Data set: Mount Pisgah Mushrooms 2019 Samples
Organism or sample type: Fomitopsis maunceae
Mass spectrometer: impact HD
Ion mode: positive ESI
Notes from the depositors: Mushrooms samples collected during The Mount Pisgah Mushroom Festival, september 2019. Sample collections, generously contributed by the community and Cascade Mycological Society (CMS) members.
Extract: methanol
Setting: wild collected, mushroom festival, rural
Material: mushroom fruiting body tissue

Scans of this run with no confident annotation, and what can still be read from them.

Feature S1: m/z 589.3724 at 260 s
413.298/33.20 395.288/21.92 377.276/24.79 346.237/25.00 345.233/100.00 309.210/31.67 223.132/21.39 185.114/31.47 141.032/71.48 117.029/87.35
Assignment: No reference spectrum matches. Formula: undetermined.

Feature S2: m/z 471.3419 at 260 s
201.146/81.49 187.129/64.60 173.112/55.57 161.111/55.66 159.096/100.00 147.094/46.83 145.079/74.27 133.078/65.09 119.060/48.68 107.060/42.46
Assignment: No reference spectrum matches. Formula: undetermined. Low-mass fragments fit 119.060 C7H7N2+, 107.060 C6H7N2+.

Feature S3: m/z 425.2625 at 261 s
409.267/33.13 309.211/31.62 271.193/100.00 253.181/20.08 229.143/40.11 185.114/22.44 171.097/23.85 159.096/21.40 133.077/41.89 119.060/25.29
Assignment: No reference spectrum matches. Formula: undetermined. Low-mass fragments fit 119.060 C7H7N2+.

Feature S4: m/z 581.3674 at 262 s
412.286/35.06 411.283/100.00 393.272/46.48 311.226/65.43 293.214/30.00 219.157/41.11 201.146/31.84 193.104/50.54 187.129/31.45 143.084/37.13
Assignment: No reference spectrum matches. Formula: undetermined.

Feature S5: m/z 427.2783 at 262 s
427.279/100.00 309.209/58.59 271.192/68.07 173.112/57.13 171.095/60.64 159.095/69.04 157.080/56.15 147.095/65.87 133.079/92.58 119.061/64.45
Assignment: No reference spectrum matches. Tentative formulas, best first: C26H39N2OS+ 0.08. Low-mass fragments fit 119.061 C7H7N2+.

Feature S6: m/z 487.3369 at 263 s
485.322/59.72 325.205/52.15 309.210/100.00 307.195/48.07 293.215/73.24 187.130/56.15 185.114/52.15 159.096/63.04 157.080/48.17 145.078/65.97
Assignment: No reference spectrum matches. Formula: undetermined.

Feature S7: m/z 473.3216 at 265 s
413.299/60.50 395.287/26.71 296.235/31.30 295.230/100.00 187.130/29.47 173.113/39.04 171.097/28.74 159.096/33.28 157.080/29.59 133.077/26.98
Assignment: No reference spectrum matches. Formula: undetermined. Mass differences fit C2H4O2 to 413.299.

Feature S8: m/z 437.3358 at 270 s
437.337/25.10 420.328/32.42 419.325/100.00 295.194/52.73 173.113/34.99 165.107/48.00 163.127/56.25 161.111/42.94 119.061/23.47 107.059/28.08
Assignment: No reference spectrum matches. Formula: undetermined. Mass differences fit H2O to 419.325. Low-mass fragments fit 119.061 C7H7N2+.

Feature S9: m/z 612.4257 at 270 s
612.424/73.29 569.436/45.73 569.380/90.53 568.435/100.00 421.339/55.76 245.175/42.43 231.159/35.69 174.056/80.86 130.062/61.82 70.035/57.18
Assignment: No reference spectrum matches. Formula: undetermined. Mass differences fit CO2 to 568.435.

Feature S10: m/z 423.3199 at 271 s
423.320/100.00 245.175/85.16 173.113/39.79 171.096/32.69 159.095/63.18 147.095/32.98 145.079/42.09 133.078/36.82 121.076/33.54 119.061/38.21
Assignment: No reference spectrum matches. Formula: undetermined. Low-mass fragments fit 121.076 C7H9N2+, 119.061 C7H7N2+.

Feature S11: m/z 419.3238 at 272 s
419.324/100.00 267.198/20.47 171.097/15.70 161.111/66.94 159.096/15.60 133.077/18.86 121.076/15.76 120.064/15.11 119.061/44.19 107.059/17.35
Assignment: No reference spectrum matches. Formula: undetermined. Low-mass fragments fit 121.076 C7H9N2+.

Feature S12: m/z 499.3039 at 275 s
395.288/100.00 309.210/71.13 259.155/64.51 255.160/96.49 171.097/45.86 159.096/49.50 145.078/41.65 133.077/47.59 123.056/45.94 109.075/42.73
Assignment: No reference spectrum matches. Formula: undetermined. Low-mass fragments fit 109.075 C6H9N2+.

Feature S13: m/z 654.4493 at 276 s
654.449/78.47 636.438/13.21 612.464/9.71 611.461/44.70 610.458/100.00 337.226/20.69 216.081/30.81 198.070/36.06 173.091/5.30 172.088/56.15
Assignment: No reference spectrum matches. Formula: undetermined. Mass differences fit H2O to 636.438, CO2 to 610.458.

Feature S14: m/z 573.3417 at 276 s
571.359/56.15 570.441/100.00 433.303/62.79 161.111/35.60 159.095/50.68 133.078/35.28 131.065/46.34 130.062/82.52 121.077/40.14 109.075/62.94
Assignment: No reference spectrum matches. Formula: undetermined.

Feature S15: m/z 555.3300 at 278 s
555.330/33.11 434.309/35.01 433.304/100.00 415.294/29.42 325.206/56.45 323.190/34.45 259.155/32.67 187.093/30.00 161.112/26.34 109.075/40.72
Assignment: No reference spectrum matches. Formula: undetermined.

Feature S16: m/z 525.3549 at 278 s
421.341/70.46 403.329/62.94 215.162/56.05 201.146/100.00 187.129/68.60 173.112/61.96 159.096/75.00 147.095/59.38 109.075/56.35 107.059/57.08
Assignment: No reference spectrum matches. Formula: undetermined.

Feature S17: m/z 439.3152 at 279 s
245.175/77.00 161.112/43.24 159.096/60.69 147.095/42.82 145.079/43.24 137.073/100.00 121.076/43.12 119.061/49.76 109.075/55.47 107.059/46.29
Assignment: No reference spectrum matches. Formula: undetermined. Low-mass fragments fit 121.076 C7H9N2+, 119.061 C7H7N2+.

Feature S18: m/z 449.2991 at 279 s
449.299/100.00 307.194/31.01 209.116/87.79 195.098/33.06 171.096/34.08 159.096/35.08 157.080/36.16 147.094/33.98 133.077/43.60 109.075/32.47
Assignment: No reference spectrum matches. Formula: undetermined.

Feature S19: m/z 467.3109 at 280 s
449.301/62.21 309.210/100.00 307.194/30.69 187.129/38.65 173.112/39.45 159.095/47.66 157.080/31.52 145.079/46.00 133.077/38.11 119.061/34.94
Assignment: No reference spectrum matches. Formula: undetermined. Mass differences fit H2O to 449.301. Low-mass fragments fit 119.061 C7H7N2+.

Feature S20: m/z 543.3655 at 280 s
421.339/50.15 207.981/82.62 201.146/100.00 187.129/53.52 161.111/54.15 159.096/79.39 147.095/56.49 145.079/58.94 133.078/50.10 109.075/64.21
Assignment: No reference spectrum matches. Formula: undetermined.

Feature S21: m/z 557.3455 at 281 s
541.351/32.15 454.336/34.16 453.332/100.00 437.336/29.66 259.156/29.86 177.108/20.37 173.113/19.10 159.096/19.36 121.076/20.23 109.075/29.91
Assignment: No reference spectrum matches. Formula: undetermined. Low-mass fragments fit 121.076 C7H9N2+.

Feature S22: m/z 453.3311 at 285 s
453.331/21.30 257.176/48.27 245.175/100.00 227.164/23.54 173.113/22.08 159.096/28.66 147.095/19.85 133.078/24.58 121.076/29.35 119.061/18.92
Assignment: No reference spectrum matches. Formula: undetermined. Low-mass fragments fit 121.076 C7H9N2+, 119.061 C7H7N2+.

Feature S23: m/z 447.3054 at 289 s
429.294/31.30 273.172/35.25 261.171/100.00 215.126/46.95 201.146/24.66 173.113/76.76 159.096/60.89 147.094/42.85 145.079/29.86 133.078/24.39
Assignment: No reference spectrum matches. Formula: undetermined. Mass differences fit H2O to 429.294.

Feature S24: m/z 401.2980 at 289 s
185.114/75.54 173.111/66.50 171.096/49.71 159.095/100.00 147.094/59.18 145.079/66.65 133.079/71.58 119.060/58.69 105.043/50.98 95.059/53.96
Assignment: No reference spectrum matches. Formula: undetermined. Low-mass fragments fit 119.060 C7H7N2+.

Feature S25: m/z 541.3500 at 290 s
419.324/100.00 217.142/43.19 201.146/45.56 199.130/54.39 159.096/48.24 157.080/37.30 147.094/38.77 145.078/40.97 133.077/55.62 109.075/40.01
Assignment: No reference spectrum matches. Formula: undetermined.

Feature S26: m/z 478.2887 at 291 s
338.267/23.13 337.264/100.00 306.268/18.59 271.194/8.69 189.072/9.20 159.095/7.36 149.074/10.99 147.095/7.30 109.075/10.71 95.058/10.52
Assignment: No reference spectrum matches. Formula: undetermined. Low-mass fragments fit 109.075 C6H9N2+.

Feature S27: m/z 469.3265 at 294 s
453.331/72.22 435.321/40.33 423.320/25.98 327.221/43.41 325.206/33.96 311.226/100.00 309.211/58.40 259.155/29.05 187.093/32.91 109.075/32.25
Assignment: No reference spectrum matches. Formula: undetermined. Mass differences fit CH2O2 to 423.320.

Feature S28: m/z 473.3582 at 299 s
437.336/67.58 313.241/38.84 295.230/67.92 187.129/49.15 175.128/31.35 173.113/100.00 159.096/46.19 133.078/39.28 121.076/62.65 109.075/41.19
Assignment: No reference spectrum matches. Formula: undetermined. Mass differences fit 2 H2O to 437.336. Low-mass fragments fit 121.076 C7H9N2+.

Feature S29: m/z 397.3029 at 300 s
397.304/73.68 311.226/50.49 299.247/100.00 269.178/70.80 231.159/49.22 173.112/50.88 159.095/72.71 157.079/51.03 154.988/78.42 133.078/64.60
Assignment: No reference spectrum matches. Formula: undetermined.

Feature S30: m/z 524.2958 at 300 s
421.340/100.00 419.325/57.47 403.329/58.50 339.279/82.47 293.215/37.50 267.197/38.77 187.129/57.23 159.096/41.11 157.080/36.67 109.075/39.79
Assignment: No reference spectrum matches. Formula: undetermined. Low-mass fragments fit 109.075 C6H9N2+.
